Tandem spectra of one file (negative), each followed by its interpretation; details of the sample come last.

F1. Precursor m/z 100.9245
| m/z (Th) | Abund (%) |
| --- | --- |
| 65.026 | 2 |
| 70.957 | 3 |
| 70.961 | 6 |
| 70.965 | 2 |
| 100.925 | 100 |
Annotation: Likely inorganic or metal-containing ion. (p = 0.65) The spectrum may be mixed. It comes off at 605 s. Collision energy 21.5.

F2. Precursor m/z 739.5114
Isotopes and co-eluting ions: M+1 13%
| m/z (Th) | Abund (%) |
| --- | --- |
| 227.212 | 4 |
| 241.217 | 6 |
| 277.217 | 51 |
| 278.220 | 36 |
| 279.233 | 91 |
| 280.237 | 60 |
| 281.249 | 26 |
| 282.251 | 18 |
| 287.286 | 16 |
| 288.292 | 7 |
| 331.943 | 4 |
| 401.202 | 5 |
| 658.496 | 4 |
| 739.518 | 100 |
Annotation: Lipid PE 36:4 (C41H74NO8P, [M-H]-); chains and positions are not fixed. What was isolated is the M+1 isotope of that ion. (p = 0.91). It comes off at 748 s. Collision energy 21.5.

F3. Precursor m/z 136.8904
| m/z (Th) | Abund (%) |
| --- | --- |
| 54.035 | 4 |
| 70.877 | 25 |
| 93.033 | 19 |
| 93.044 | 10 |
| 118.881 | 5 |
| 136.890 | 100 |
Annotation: Formula: undetermined. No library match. The spectrum may be mixed. It comes off at 1200 s. Collision energy 21.5.

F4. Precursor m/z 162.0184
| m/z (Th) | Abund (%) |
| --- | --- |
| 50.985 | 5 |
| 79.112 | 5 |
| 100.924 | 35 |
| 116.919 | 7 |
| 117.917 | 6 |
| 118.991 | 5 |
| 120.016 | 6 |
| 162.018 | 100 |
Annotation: Likely inorganic or metal-containing ion. (p = 0.80) The spectrum may be mixed. It comes off at 2005 s. Collision energy 21.5.

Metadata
Organism: Solanum lycopersicum
MS platform: Thermo Q Exactive Plus Orbitrap
Strain: Moneymaker
Material: roots
Treatment: control (no waterlogging)
Method: C30 reversed phase, negative mode
Extract: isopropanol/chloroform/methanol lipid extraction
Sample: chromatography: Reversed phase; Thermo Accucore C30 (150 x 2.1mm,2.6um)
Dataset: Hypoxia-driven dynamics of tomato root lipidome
